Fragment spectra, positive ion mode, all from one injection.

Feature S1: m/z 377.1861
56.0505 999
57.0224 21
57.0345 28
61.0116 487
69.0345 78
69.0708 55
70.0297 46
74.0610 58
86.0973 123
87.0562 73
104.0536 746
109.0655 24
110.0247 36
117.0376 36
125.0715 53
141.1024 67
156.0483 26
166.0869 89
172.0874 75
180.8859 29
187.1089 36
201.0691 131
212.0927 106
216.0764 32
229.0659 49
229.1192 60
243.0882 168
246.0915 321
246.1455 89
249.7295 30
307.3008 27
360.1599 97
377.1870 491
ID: Tentatively Met-Asn-Ile, CCC(C)C(NC(=O)C(CC(N)=O)NC(=O)C(N)CCSC)C(=O)O or a related isomer (C15H28N4O5S, [M+H]+). RT = 4.9 min.
Peaks:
  377.1870: precursor
  360.1599: C15H26N3O5S+ (loss of NH3)
  246.1455: C10H20N3O4+ (loss of C5H9NOS)
  246.0915: C9H16N3O3S+ (loss of C6H13NO2)
  229.1192: C10H17N2O4+ (loss of C5H12N2OS)
  229.0659: C9H13N2O3S+ (loss of C6H16N2O2)
  212.0927: C10H14NO4+ (loss of C5H15N3OS)
  172.0874: C10H10N3+
  166.0869: C9H12NO2+
  141.1024: C7H13N2O+
  125.0715: C6H9N2O+
  104.0536: C4H10NS+
  87.0562: C3H7N2O+
  86.0973: C5H12N+
  74.0610: C3H8NO+
  70.0297: C3H4NO+
  69.0708: C5H9+
  69.0345: C4H5O+
  61.0116: C2H5S+
  56.0505: C3H6N+
Ranked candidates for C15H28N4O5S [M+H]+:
  Met-Asn-Ile, CCC(C)C(NC(=O)C(CC(N)=O)NC(=O)C(N)CCSC)C(=O)O 0.35
  other 0.65

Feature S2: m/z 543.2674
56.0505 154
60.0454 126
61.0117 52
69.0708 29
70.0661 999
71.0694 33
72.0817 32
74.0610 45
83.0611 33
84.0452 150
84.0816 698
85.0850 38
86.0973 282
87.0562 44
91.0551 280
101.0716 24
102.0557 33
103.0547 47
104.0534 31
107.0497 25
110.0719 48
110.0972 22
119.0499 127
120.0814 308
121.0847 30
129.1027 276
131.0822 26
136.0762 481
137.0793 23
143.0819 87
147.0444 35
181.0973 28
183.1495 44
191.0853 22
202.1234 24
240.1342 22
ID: C22H40N4NaO10+; most likely C11H20N2O5 as [2M+Na]+. No structure assigned. Another ion of the same compound would help confirm this. RT = 4.8 min.
Peaks:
  183.1495: C10H19N2O+
  143.0819: C6H11N2O2+
  136.0762: C8H10NO+
  129.1027: C6H13N2O+
  120.0814: C8H10N+
  119.0499: C8H7O+
  110.0719: C5H8N3+
  103.0547: C8H7+
  91.0551: C7H7+
  87.0562: C3H7N2O+
  86.0973: C5H12N+
  84.0816: C5H10N+
  84.0452: C4H6NO+
  74.0610: C3H8NO+
  70.0661: C4H8N+
  60.0454: C2H6NO+
  56.0505: C3H6N+

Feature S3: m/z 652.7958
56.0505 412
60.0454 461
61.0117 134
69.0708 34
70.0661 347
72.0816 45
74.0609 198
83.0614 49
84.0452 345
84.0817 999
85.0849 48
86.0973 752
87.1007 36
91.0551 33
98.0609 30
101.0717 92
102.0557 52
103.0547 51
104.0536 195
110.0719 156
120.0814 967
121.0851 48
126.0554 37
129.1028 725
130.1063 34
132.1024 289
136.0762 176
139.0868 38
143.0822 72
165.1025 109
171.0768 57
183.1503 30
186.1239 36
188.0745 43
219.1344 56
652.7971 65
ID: Fragments with one fitting formula: 171.0768 C7H11N2O3+, 143.0822 C6H11N2O2+, 120.0814 C8H10N+, 110.0719 C5H8N3+, 103.0547 C8H7+, 102.0557 C4H8NO2+, 101.0717 C4H9N2O+, 86.0973 C5H12N+, 84.0817 C5H10N+, 84.0452 C4H6NO+, 74.0609 C3H8NO+, 70.0661 C4H8N+, 60.0454 C2H6NO+, 56.0505 C3H6N+. RT = 4.9 min

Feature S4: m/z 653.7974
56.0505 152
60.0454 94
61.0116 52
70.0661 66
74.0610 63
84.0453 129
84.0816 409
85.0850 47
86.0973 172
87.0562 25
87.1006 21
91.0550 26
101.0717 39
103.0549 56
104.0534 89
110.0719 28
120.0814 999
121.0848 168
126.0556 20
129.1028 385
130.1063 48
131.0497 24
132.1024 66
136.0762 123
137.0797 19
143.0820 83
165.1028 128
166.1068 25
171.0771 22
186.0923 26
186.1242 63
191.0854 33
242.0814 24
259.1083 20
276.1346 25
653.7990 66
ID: Fragments with one fitting formula: 143.0820 C6H11N2O2+, 120.0814 C8H10N+, 103.0549 C8H7+, 86.0973 C5H12N+, 84.0816 C5H10N+, 84.0453 C4H6NO+, 74.0610 C3H8NO+, 70.0661 C4H8N+, 60.0454 C2H6NO+, 56.0505 C3H6N+. RT = 4.9 min

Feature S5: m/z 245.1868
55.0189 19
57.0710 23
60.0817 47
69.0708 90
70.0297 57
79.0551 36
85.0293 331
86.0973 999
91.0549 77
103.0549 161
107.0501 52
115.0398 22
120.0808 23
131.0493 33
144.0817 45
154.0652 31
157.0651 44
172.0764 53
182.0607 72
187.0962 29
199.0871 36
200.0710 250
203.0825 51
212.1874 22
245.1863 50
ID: Best ion formula, uncertain: C12H25N2O3+. RT = 4.8 min.
Peaks:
  245.1863: precursor
  107.0501: C7H7O+ (loss of C5H18N2O2)
  103.0549: C8H7+ (loss of C4H18N2O3)
  91.0549: C7H7+ (loss of C5H18N2O3)
  86.0973: C5H12N+ (loss of C7H13NO3)
  85.0293: C4H5O2+ (loss of C8H20N2O)
  70.0297: C3H4NO+ (loss of C9H21NO2)
  69.0708: C5H9+ (loss of C7H16N2O3)
  60.0817: C3H10N+ (loss of C9H15NO3)

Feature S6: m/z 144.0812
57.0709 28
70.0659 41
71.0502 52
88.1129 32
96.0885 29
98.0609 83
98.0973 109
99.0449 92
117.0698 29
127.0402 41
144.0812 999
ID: Best ion formula, uncertain: C10H10N+. May be an in-source fragment. RT = 4.9 min

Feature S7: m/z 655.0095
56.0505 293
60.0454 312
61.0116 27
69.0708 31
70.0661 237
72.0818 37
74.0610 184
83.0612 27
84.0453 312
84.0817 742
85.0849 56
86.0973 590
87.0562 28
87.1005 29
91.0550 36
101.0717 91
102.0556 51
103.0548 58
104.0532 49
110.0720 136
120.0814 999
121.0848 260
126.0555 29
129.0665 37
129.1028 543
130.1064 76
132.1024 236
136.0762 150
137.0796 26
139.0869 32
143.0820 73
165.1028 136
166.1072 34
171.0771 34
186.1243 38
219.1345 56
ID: Fragments with one fitting formula: 143.0820 C6H11N2O2+, 120.0814 C8H10N+, 110.0720 C5H8N3+, 103.0548 C8H7+, 102.0556 C4H8NO2+, 101.0717 C4H9N2O+, 86.0973 C5H12N+, 84.0817 C5H10N+, 84.0453 C4H6NO+, 74.0610 C3H8NO+, 70.0661 C4H8N+, 60.0454 C2H6NO+, 56.0505 C3H6N+. RT = 4.9 min

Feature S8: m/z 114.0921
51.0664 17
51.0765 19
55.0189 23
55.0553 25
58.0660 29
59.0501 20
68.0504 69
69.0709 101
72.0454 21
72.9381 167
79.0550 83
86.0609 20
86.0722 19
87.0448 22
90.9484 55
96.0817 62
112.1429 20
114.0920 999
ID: C6H12NO+; most likely C6H11NO as [M+H]+. No structure assigned. RT = 4.7 min.
Peaks:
  114.0920: precursor
  96.0817: C6H10N+ (loss of H2O)
  86.0609: C4H8NO+ (loss of C2H4)
  79.0550: C6H7+ (loss of H2O + NH3)
  72.0454: C3H6NO+ (loss of C3H6)
  69.0709: C5H9+ (loss of CH3NO)
  68.0504: C4H6N+ (loss of C2H6O)
  59.0501: C3H7O+ (loss of C3H5N)
  58.0660: C3H8N+ (loss of C3H4O)
  55.0553: C4H7+ (loss of C2H5NO)
  55.0189: C3H3O+ (loss of C3H9N)
Ranked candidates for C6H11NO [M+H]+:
  Caprolactam, OC1=NCCCCC1 0.45
  other 0.55

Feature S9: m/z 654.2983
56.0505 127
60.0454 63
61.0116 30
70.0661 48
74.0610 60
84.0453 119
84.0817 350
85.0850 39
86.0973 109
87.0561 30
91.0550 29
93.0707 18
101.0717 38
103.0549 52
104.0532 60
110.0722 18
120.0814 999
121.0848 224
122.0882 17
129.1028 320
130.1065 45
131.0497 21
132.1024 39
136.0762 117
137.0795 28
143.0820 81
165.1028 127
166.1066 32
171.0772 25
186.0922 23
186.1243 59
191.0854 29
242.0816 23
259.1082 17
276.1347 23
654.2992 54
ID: Fragments with one fitting formula: 143.0820 C6H11N2O2+, 120.0814 C8H10N+, 103.0549 C8H7+, 86.0973 C5H12N+, 84.0817 C5H10N+, 84.0453 C4H6NO+, 74.0610 C3H8NO+, 60.0454 C2H6NO+, 56.0505 C3H6N+. Tentative formulas, best first: C41H40N3O5+ (score 0.09, explains 90%). RT = 4.9 min

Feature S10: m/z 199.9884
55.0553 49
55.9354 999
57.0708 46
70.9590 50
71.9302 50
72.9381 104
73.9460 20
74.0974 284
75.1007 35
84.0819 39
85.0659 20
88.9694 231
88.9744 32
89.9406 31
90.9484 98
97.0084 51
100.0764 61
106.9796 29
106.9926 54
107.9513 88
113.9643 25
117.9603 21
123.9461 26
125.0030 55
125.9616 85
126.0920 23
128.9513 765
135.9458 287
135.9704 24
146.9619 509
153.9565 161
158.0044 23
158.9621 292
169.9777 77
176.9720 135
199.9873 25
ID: Likely inorganic or metal-containing ion. RT = 4.9 min

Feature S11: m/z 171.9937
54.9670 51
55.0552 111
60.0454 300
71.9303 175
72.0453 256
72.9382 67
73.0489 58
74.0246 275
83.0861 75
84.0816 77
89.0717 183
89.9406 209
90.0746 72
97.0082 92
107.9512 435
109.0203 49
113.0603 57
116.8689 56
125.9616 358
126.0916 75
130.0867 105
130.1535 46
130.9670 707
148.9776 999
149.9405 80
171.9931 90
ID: Probably not a sample metabolite as such: iron adduct ion, FeC4H8N2O2+. RT = 4.7 min

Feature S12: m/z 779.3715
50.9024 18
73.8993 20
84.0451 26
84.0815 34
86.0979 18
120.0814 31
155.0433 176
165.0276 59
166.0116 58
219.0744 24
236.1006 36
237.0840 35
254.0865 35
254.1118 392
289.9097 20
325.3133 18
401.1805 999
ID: [2M+Na]+ of C18H26N4O5; probably Val-Asn-Phe, CC(C)C(N)C(=O)NC(CC(N)=O)C(=O)NC(Cc1ccccc1)C(=O)O or a near isomer. Another ion of the same compound would help confirm this. RT = 4.8 min

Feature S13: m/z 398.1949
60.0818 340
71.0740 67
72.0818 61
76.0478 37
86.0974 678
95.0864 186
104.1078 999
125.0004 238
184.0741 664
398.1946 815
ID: A weak lead: LPC 8:1;O, C16H32NO8P, [M+H]+. RT = 4.8 min.
Peaks:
  398.1946: precursor
  184.0741: C5H15NO4P+
  125.0004: C2H6O4P+
  104.1078: C5H14NO+
  95.0864: C7H11+
  86.0974: C5H12N+
  72.0818: C4H10N+
  60.0818: C3H10N+

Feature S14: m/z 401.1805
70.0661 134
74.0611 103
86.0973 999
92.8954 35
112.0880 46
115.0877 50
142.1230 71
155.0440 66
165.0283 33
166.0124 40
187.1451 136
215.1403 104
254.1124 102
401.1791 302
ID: [M+Na]+ of C18H26N4O5; probably Val-Asn-Phe, CC(C)C(N)C(=O)NC(CC(N)=O)C(=O)NC(Cc1ccccc1)C(=O)O or a near isomer. Another ion of the same compound would help confirm this. RT = 4.8 min.
Peaks:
  401.1791: precursor
  254.1124: C9H17N3NaO4+ (loss of C9H9NO)
  215.1403: C10H19N2O3+ (loss of C8H7N2NaO2)
  187.1451: C9H19N2O2+
  155.0440: C4H8N2NaO3+
  142.1230: C8H16NO+
  115.0877: C5H11N2O+
  112.0880: C5H10N3+
  86.0973: C5H12N+
  74.0611: C3H8NO+
  70.0661: C4H8N+

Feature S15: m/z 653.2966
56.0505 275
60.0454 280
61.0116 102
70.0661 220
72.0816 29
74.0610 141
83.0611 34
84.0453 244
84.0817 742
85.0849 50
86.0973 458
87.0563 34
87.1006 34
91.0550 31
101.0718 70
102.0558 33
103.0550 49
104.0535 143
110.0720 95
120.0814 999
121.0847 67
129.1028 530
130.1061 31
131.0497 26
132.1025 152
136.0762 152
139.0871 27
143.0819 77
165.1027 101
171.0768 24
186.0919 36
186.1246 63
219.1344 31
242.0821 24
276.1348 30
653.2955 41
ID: Fragments with one fitting formula: 143.0819 C6H11N2O2+, 120.0814 C8H10N+, 110.0720 C5H8N3+, 101.0718 C4H9N2O+, 86.0973 C5H12N+, 84.0817 C5H10N+, 84.0453 C4H6NO+, 74.0610 C3H8NO+, 70.0661 C4H8N+, 60.0454 C2H6NO+, 56.0505 C3H6N+. RT = 4.9 min

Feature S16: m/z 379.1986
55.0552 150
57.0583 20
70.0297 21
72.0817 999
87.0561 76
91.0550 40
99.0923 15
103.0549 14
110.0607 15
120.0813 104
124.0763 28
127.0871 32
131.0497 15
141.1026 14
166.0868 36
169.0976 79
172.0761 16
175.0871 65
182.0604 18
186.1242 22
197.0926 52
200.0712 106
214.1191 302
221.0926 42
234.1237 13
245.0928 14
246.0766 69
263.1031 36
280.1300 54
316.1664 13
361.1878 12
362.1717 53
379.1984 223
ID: [M+H]+ of C18H26N4O5; probably Val-Asn-Phe, CC(C)C(N)C(=O)NC(CC(N)=O)C(=O)NC(Cc1ccccc1)C(=O)O or a near isomer. Likely class: Polypeptides. RT = 4.8 min.
Peaks:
  379.1984: precursor
  280.1300: C13H18N3O4+ (loss of C5H9NO)
  221.0926: C11H13N2O3+ (loss of C7H14N2O2)
  214.1191: C9H16N3O3+ (loss of C9H11NO2)
  200.0712: C12H10NO2+ (loss of C6H17N3O3)
  197.0926: C9H13N2O3+ (loss of C9H14N2O2)
  175.0871: C10H11N2O+
  169.0976: C8H13N2O2+
  120.0813: C8H10N+
  91.0550: C7H7+
  87.0561: C3H7N2O+
  72.0817: C4H10N+
  55.0552: C4H7+
Ranked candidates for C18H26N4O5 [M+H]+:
  Val-Asn-Phe, CC(C)C(N)C(=O)NC(CC(N)=O)C(=O)NC(Cc1ccccc1)C(=O)O 0.78
  other 0.22

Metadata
Source: Mus musculus
Mass spectrometer: Q Exactive
Preparation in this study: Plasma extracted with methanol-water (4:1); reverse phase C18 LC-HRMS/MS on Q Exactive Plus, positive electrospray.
Material: blood plasma
Strain: C57Bl/6j
Treatment: antibiotics
Extract: methanol-water (4:1)
Method: C18 positive, Q Exactive Plus
Health: healthy
Title: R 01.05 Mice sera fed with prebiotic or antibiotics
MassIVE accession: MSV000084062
